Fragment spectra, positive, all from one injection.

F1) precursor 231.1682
strong (>30%): 86.0970 [C5H12N+ (C6H11NO3 lost)] 231.1673 [precursor]
medium (5-30%): 87.0998 114.0920 [C6H12NO+ (C5H11NO2 lost)] 116.0722 117.0723 130.0841 [C6H12NO2+ (C5H11NO lost)] 147.1083 214.1379
weak (<5%): 83.0615 [C4H7N2+ (C7H16O3 lost)] 84.0800 [C5H10N+ (C6H13NO3 lost)] 86.0419 107.0477 [C7H7O+ (C4H16N2O2 lost)] 118.0830 125.0182 127.0879 129.0963 131.0138 136.0767 [C8H10NO+ (C3H13NO2 lost)] 156.0720 173.1271 [C8H17N2O2+ (C3H6O lost)] 175.0874 175.1250 185.1743 187.1388 213.1577 [C11H21N2O2+ (H2O lost)] 218.1511 229.1499
Result: Ion C11H23N2O3+, likely [M+H]+ of C11H22N2O3; structure open. (p = 0.80). Retention 1.7 min.

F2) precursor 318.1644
strong (>30%): 86.0973 [C5H12N+] 130.0484 [C5H8NO3+ (C8H16N2O3 lost)] 132.1003 [C6H14NO2+ (C7H10N2O4 lost)] 141.0650 [C6H9N2O2+ (C7H15NO4 lost)] 143.1174 [C7H15N2O+ (C6H9NO5 lost)] 159.0745 [C6H11N2O3+ (C7H13NO3 lost)] 173.1249 186.0904 [C12H12NO+ (CH12N2O5 lost)] 187.0699 [C7H11N2O4+ (C6H13NO2 lost)] 189.0854 [C7H13N2O4+ (C6H11NO2 lost)] 189.1211 [C8H17N2O3+ (C5H7NO3 lost)] 203.1026 [C8H15N2O4+ (C5H9NO2 lost)] 246.1432 [C10H20N3O4+ (C3H4O2 lost)] 283.1619 316.1862 318.1639 [precursor]
medium (5-30%): 84.0463 136.0766 [C8H10NO+ (C5H14N2O5 lost)] 147.0775 [C5H11N2O3+ (C8H13NO3 lost)] 161.0892 169.0647 [C12H9O+ (CH15N3O5 lost)] 183.1486 [C10H19N2O+ (C3H5NO5 lost)] 243.1309 [C11H19N2O4+ (C2H5NO2 lost)] 254.1460 267.1304 299.1313 300.1481 302.1784
Result: Ion C13H24N3O6+, likely [M+H]+ of C13H23N3O6; structure open. A better scan would help confirm this. (p = 0.89). Retention 1.8 min.

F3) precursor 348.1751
strong (>30%): 86.0971 [C5H12N+] 126.0538 [C6H8NO2+] 136.0747 [C8H10NO+] 189.0858 [C7H13N2O4+ (C7H13NO3 lost)] 217.0816 [C8H13N2O5+ (C6H13NO2 lost)] 329.1747 330.1598 346.1979 348.1749 [precursor]
medium (5-30%): 75.0563 [C2H7N2O+] 81.0341 [C5H5O+] 84.0839 102.0561 [C4H8NO2+] 130.0474 132.1029 [C6H14NO2+] 169.1288 187.1047 [C8H15N2O3+ (C6H11NO4 lost)] 198.0832 203.0970 211.1445 [C11H19N2O2+ (C3H7NO5 lost)] 216.0971 [C8H14N3O4+ (C6H12O3 lost)] 229.1263 243.1365 247.1307 328.0886 331.1357 331.1684 341.1769
Result: Ion C14H26N3O7+, likely [M+H]+ of C14H25N3O7; structure open. A better scan would help confirm this. (p = 0.91). Retention 1.8 min.

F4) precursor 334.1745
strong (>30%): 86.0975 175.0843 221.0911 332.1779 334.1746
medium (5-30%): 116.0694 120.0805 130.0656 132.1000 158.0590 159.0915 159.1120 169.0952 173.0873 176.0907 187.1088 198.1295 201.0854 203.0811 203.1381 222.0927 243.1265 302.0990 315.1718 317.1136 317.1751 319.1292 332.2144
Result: Small ions: 116.0694 C5H10NO2+, 86.0975 C5H12N+. Possible markers: 86.0975 (leucine or isoleucine immonium). Candidate ion formulas, none certain: C17H24N3O4+ 0.25. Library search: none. Retention 1.8 min.

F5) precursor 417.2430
strong (>30%): 417.2429 [precursor]
medium (5-30%): 86.0961 [C5H12N+] 175.1166 [C6H15N4O2+] 187.1060 [C8H15N2O3+] 195.1119 [C10H15N2O2+] 203.1012 215.1392 [C10H19N2O3+] 271.1769 [C12H23N4O3+ (C5H10N2O3 lost)] 415.2103
weak (<5%): 136.0750 [C8H10NO+] 156.1100 171.1107 173.0884 188.0743 197.1247 [C5H17N4O4+] 202.0750 206.1030 216.0963 [C8H14N3O4+] 218.1257 225.1234 [C11H17N2O3+ (C6H16N4O3 lost)] 228.1713 279.0975 371.1647 382.2102 [C17H28N5O5+ (H2O + NH3 lost)] 399.2265 401.2386 414.2470 415.1693
Result: Ion C17H33N6O6+, likely [M+H]+ of C17H32N6O6; structure open. Likely class: Polypeptides. A better scan would help confirm this. (p = 0.73). Retention 1.8 min.

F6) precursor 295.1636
strong (>30%): 86.0976 [C5H12N+] 136.0608 [C4H10NO4+ (C11H13N lost)] 164.0900 [C6H14NO4+ (C9H9N lost)]
medium (5-30%): 87.1000 111.0673 117.0734 119.0338 [C4H7O4+ (C11H16N2 lost)] 120.0824 129.1002 [C6H13N2O+ (C9H10O3 lost)] 147.1143 [C11H15+ (C4H8N2O4 lost)] 159.1108 [C7H15N2O2+ (C8H8O2 lost)] 166.0832 182.0806 [C9H12NO3+ (C6H11NO lost)] 183.1154 [C14H15+ (CH8N2O4 lost)] 187.1038 208.0599 [C10H10NO4+ (C5H13N lost)] 211.1189 213.0893 [C14H13O2+ (CH10N2O2 lost)] 215.1356 [C10H19N2O3+ (C5H4O lost)] 233.0391 234.1186 250.1149 258.1420 259.0894 266.1636 272.1709 276.1297 277.1070
Result: [M+H]+ of C15H22N2O4; a weak lead is H-Leu-Tyr-OH, CC(C)CC(N)C(=O)NC(Cc1ccc(O)cc1)C(=O)O or something close to it. A better scan would help confirm this. (p = 0.62). Retention 1.9 min.
Possible structures for C15H22N2O4 [M+H]+ (probability): 39% H-Leu-Tyr-OH, CC(C)CC(N)C(=O)NC(Cc1ccc(O)cc1)C(=O)O; 4% Ile-Tyr, CCC(C)C(N)C(=O)NC(Cc1ccc(O)cc1)C(=O)O; 3% H-Tyr-Leu-OH, CC(C)CC(NC(=O)C(N)Cc1ccc(O)cc1)C(=O)O; 54% other

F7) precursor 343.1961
strong (>30%): 86.0968 [C5H12N+] 116.0706 [C5H10NO2+] 155.0786 178.0664 213.0874 [C9H13N2O4+ (C6H14N2O lost)] 229.1147 [C10H17N2O4+ (C5H10N2O lost)] 229.1557 309.1397 325.1889 [C15H25N4O4+ (H2O lost)] 343.1953 [precursor]
medium (5-30%): 84.0439 [C4H6NO+] 133.0605 [C4H9N2O3+] 136.0751 [C8H10NO+] 143.1162 [C7H15N2O+] 153.0646 [C7H9N2O2+ (C8H18N2O3 lost)] 175.1208 [C11H15N2+ (C4H12N2O5 lost)] 185.0927 [C8H13N2O3+ (C7H14N2O2 lost)] 186.1091 212.1015 [C9H14N3O3+ (C6H13NO2 lost)] 228.1179 267.1329 [C13H19N2O4+ (C2H8N2O lost)] 296.1981 298.1865 303.0889 324.1603 325.1422 326.1763 341.1689
Result: Best ion formula, uncertain: C15H27N4O5+. A better scan would help confirm this. (p = 0.78). Retention 1.9 min.

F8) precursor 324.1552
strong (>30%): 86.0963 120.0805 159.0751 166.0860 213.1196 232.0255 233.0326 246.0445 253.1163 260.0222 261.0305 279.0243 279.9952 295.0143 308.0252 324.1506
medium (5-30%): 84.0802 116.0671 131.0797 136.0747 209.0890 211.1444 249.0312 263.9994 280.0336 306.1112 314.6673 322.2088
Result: The ion is C15H22N3O5+. A better scan would help confirm this. Some main peaks are unassigned, so the spectrum may be mixed. Retention 1.9 min.

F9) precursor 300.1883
strong (>30%): 136.0611 [C4H10NO4+ (C10H16N2 lost)] 169.0960 [C8H13N2O2+ (C6H13NO2 lost)] 229.1546 [C11H21N2O3+ (C3H5NO lost)] 300.1878 [precursor]
medium (5-30%): 75.0262 84.0454 [C4H6NO+] 84.0826 86.0983 132.1044 136.0412 137.0638 141.1006 [C7H13N2O+ (C7H13NO3 lost)] 163.0394 [C9H7O3+ (C5H19N3O lost)] 171.0812 [C12H11O+ (C2H15N3O3 lost)] 171.1072 172.0552 173.1356 175.1127 [C12H15O+ (C2H11N3O3 lost)] 191.0858 209.0647 229.1228 230.1526 243.1283 244.1562 258.1597 262.7504 298.1693 298.6866
Result: Ion C14H26N3O4+, likely [M+H]+ of C14H25N3O4; structure open. A better scan would help confirm this. (p = 0.92). Retention 1.9 min.
Possible structures for C14H25N3O4 [M+H]+ (probability): 9% Ala-Pro-Ile, CCC(C)C(NC(=O)C1CCCN1C(=O)C(C)N)C(=O)O; 4% Ala-Pro-Leu, CC(C)CC(NC(=O)C1CCCN1C(=O)C(C)N)C(=O)O; 87% other

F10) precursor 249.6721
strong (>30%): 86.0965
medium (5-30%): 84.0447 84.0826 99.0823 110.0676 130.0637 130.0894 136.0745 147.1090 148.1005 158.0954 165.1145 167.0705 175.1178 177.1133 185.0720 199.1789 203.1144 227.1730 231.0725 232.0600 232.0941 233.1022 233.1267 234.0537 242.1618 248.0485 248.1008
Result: No confident formula. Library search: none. Retention 1.9 min.

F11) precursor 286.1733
strong (>30%): 86.0968 [C5H12N+] 116.0694 [C5H10NO2+ (C8H14N2O2 lost)] 155.0807 [C7H11N2O2+ (C6H13NO2 lost)] 175.1175 286.1712
medium (5-30%): 115.0894 120.0789 [C8H10N+ (C5H14N2O4 lost)] 128.0682 [C6H10NO2+ (C7H14N2O2 lost)] 129.1050 133.0320 136.0798 141.0618 143.1185 [C7H15N2O+ (C6H9NO3 lost)] 147.1139 [C6H15N2O2+ (C7H9NO2 lost)] 170.0794 [C8H12NO3+ (C5H12N2O lost)] 173.0897 [C7H13N2O3+ (C6H11NO lost)] 181.0961 [C9H13N2O2+ (C4H11NO2 lost)] 187.1139 188.1255 [C9H18NO3+ (C4H6N2O lost)] 197.1251 209.1254 [C11H17N2O2+ (C2H7NO2 lost)] 229.1494 240.1680 [C12H22N3O2+ (CH2O2 lost)] 244.1631 [C11H22N3O3+ (C2H2O lost)] 248.1051 267.1318 268.1356 271.1604
Result: Best ion formula, uncertain: C13H24N3O4+. (p = 0.59). Retention 1.9 min.
Possible structures for C13H23N3O4 [M+H]+ (probability): 38% CC(C)CC(N)C(=O)NCC(=O)N1CCCC1C(=O)O; 5% Ile-Gly-Pro, CCC(C)C(N)C(=O)NCC(=O)N1CCCC1C(=O)O; 57% other

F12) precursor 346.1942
strong (>30%): 86.0988 147.1136 [C6H15N2O2+ (C9H13NO4 lost)] 201.1236 [C9H17N2O3+ (C6H11NO3 lost)] 229.1159 [C10H17N2O4+ (C5H11NO2 lost)] 344.1862 346.1926 [precursor]
medium (5-30%): 84.0809 [C5H10N+] 116.0701 [C5H10NO2+] 118.0848 [C5H12NO2+] 129.1025 [C6H13N2O+] 130.0824 138.0928 169.1317 [C9H17N2O+ (C6H11NO5 lost)] 175.1149 183.1076 185.1322 [C14H17+ (CH11N3O6 lost)] 201.0837 [C8H13N2O4+ (C7H15NO2 lost)] 213.0867 [C9H13N2O4+ (C6H15NO2 lost)] 214.1185 [C9H16N3O3+ (C6H12O3 lost)] 217.1510 229.1500 230.1180 232.1391 247.1250 [C10H19N2O5+ (C5H9NO lost)] 327.6844 338.6658 344.1296 344.6799
Result: Best ion formula, uncertain: C15H28N3O6+. A better scan would help confirm this. (p = 0.75). Retention 2.0 min.

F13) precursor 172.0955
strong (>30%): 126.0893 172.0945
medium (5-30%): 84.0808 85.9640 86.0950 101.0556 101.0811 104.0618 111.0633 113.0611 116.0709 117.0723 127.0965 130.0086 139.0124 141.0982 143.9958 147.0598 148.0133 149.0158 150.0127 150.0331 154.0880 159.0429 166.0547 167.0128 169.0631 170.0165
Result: Ion C8H14NO3+, likely [M+H]+ of C8H13NO3; structure open. Retention 2.0 min.

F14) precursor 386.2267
strong (>30%): 386.2258 [precursor]
medium (5-30%): 86.0965 [C5H12N+] 110.0700 [C5H8N3+] 156.0755 [C6H10N3O2+] 340.2235 [C17H30N3O4+ (CH2O2 lost)] 384.2078
weak (<5%): 84.0796 [C5H10N+] 116.0661 129.1019 [C6H13N2O+] 130.0865 [C6H12NO2+] 136.0734 [C8H10NO+] 152.0715 [C8H10NO2+] 157.1325 [C8H17N2O+] 159.0903 [C10H11N2+] 164.0662 [C4H10N3O4+] 182.0801 [C9H12NO3+] 185.1249 229.1513 [C11H21N2O3+ (C7H11NO3 lost)] 244.1613 260.0639 302.1441 310.1912 338.2065 [C17H28N3O4+ (CH4O2 lost)] 345.2253 367.1330 376.6729 379.2172 384.1794
Result: Best ion formula, uncertain: C18H32N3O6+. A better scan would help confirm this. (p = 0.69). Retention 2.0 min.

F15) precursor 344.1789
strong (>30%): 86.0965 [C5H12N+] 114.0548 [C5H8NO2+] 116.0719 [C5H10NO2+] 118.0850 [C5H12NO2+] 181.0978 [C9H13N2O2+ (C6H13NO4 lost)] 200.1379 [C9H18N3O2+ (C6H8O4 lost)] 203.0793 211.1071 [C10H15N2O3+ (C5H11NO3 lost)] 215.1369 [C10H19N2O3+ (C5H7NO3 lost)] 326.1678 [C15H24N3O5+ (H2O lost)]
medium (5-30%): 84.0821 [C5H10N+] 87.0974 126.0607 129.1029 [C6H13N2O+] 141.1040 147.1114 [C6H15N2O2+ (C9H11NO4 lost)] 171.1145 [C13H15+ (C2H11N3O6 lost)] 183.1501 [C10H19N2O+ (C5H7NO5 lost)] 187.0770 207.1113 [C11H15N2O2+ (C4H11NO4 lost)] 209.0892 [C10H13N2O3+ (C5H13NO3 lost)] 214.1150 216.1401 225.1192 228.1392 229.0961 [C13H13N2O2+ (C2H13NO4 lost)] 342.1591 342.2146
Result: Best ion formula, uncertain: C15H26N3O6+. A better scan would help confirm this. (p = 0.70). Retention 2.0 min.
Possible structures for C15H25N3O6 [M+H]+ (probability): 13% Asp-Pro-Ile, CCC(C)C(NC(=O)C1CCCN1C(=O)C(N)CC(=O)O)C(=O)O; 3% Asp-Pro-Leu, CC(C)CC(NC(=O)C1CCCN1C(=O)C(N)CC(=O)O)C(=O)O; 84% other

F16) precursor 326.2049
strong (>30%): 116.0701 [C5H10NO2+] 196.1324 [C11H18NO2+ (C5H10N2O2 lost)] 213.1607 [C11H21N2O2+ (C5H7NO2 lost)] 229.1543 [C11H21N2O3+ (C5H7NO lost)] 326.2073 [precursor]
medium (5-30%): 84.0434 [C4H6NO+] 86.0966 [C5H12N+] 110.0726 114.0900 [C6H12NO+] 120.0799 [C8H10N+] 129.0996 136.0761 [C8H10NO+ (C8H18N2O3 lost)] 156.0726 163.1463 [C12H19+ (C4H9N3O4 lost)] 175.1156 180.0947 183.1481 [C10H19N2O+ (C6H9NO3 lost)] 185.1605 196.1024 211.1378 214.1663 215.1360 [C10H19N2O3+ (C6H9NO lost)] 271.1730 285.2828 307.1629 315.1113 317.6588 324.1794
Result: Ion C16H28N3O4+, likely [M+H]+ of C16H27N3O4; structure open. A better scan would help confirm this. (p = 0.86). Retention 2.0 min.
Possible structures for C16H27N3O4 [M+H]+ (probability): 31% Ile-Pro-Pro, CCC(C)C(N)C(=O)N1CCCC1C(=O)N1CCCC1C(=O)O; 29% Leu-Pro-Pro, CC(C)CC(N)C(=O)N1CCCC1C(=O)N1CCCC1C(=O)O; 40% other

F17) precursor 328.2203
strong (>30%): 116.0705 [C5H10NO2+] 213.1577 [C11H21N2O2+ (C5H9NO2 lost)] 328.2206 [precursor]
medium (5-30%): 86.0970 [C5H12N+] 117.0745 129.1009 [C6H13N2O+ (C10H17NO3 lost)] 168.1375 [C10H18NO+ (C6H12N2O3 lost)] 183.1438 185.1631 [C10H21N2O+ (C6H9NO3 lost)] 196.1297 [C6H18N3O4+ (C10H12 lost)] 211.1396 214.1622 215.1393 [C10H19N2O3+ (C6H11NO lost)] 229.1549 [C11H21N2O3+ (C5H9NO lost)] 280.1612 [C14H22N3O3+ (C2H8O lost)] 326.1702 326.2025
weak (<5%): 84.0808 [C5H10N+] 114.0925 [C6H12NO+] 120.0787 [C8H10N+] 143.1186 [C7H15N2O+ (C9H15NO3 lost)] 147.1140 [C6H15N2O2+ (C10H15NO2 lost)] 156.0752 [C6H10N3O2+ (C10H20O2 lost)] 197.1327 212.1438 213.1211 [C10H17N2O3+ (C6H13NO lost)] 230.1483 [C10H20N3O3+ (C6H10O lost)] 281.1388
Result: [M+H]+ of C16H29N3O4; a weak lead is Ile-Val-Pro, CCC(C)C(N)C(=O)NC(C(=O)N1CCCC1C(=O)O)C(C)C or something close to it. (p = 0.51). Retention 2.1 min.
Possible structures for C16H29N3O4 [M+H]+ (probability): 6% Leu-Val-Pro, CC(C)CC(N)C(=O)NC(C(=O)N1CCCC1C(=O)O)C(C)C; 6% Ile-Val-Pro, CCC(C)C(N)C(=O)NC(C(=O)N1CCCC1C(=O)O)C(C)C; 88% other

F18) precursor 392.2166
strong (>30%): 136.0741 [C8H10NO+] 249.1559 260.1284 [C15H18NO3+ (C5H12N2O2 lost)] 277.1524 [C15H21N2O3+ (C5H9NO2 lost)] 392.2126 [precursor]
medium (5-30%): 86.0975 [C5H12N+] 104.0504 [C7H6N+] 110.0985 116.0714 [C5H10NO2+] 120.0777 131.0919 147.0776 147.1131 [C6H15N2O2+] 167.0804 [C8H11N2O2+] 232.1308 245.1139 246.1183 253.1157 [C12H17N2O4+ (C8H13NO lost)] 277.1139 [C14H17N2O4+ (C6H13NO lost)] 279.1366 [C19H19O2+ (CH11N3O3 lost)] 291.1237 342.1666 375.1582 385.1799 389.6890 390.1595 390.1909 390.7048
Result: [M+H]+ of C20H29N3O5; a weak lead is Leu-Tyr-Pro, CC(C)CC(N)C(=O)NC(Cc1ccc(O)cc1)C(=O)N1CCCC1C(=O)O or something close to it. A better scan would help confirm this. (p = 0.50). Retention 2.1 min.
Possible structures for C20H29N3O5 [M+H]+ (probability): 6% Leu-Tyr-Pro, CC(C)CC(N)C(=O)NC(Cc1ccc(O)cc1)C(=O)N1CCCC1C(=O)O; 4% Ile-Tyr-Pro, CCC(C)C(N)C(=O)NC(Cc1ccc(O)cc1)C(=O)N1CCCC1C(=O)O; 3% Tyr-Ile-Pro, CCC(C)C(NC(=O)C(N)Cc1ccc(O)cc1)C(=O)N1CCCC1C(=O)O; 3% Tyr-Leu-Pro, CC(C)CC(NC(=O)C(N)Cc1ccc(O)cc1)C(=O)N1CCCC1C(=O)O; 3% NCCCCCC(=O)NC(Cc1ccc(O)cc1)C(=O)N1CCCC1C(=O)O (in silico); 81% other

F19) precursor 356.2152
strong (>30%): 86.0966 [C5H12N+] 356.2146 [precursor]
medium (5-30%): 84.0803 [C5H10N+] 110.0709 [C5H8N3+] 116.0719 [C5H10NO2+] 120.0833 122.0947 [C8H12N+] 129.1017 [C6H13N2O+] 150.0544 [C8H8NO2+] 156.0730 159.0763 [C6H11N2O3+ (C11H19NO2 lost)] 176.1007 [C6H14N3O3+ (C11H16O2 lost)] 183.1447 185.1658 [C10H21N2O+ (C7H9NO4 lost)] 194.7850 195.0991 199.1061 [C9H15N2O3+ (C8H15NO2 lost)] 212.1392 [C10H18N3O2+ (C7H12O3 lost)] 227.1060 [C15H15O2+ (C2H15N3O3 lost)] 228.1315 [C10H18N3O3+ (C7H12O2 lost)] 243.1224 [C12H19O5+ (C5H11N3 lost)] 244.1391 259.1648 [C12H23N2O4+ (C5H7NO lost)] 336.1402 337.1847 339.1702 340.1509 354.1978
Result: Best ion formula, uncertain: C17H30N3O5+. A better scan would help confirm this. (p = 0.73). Retention 2.1 min.

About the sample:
Organism: Mus musculus
Acquired on: maXis
Study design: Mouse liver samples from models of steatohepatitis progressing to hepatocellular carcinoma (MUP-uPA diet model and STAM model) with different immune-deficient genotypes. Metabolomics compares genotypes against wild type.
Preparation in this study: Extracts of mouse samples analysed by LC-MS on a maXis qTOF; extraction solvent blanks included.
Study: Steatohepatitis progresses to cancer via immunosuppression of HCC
Tags: HCC, NAFLD, NASH
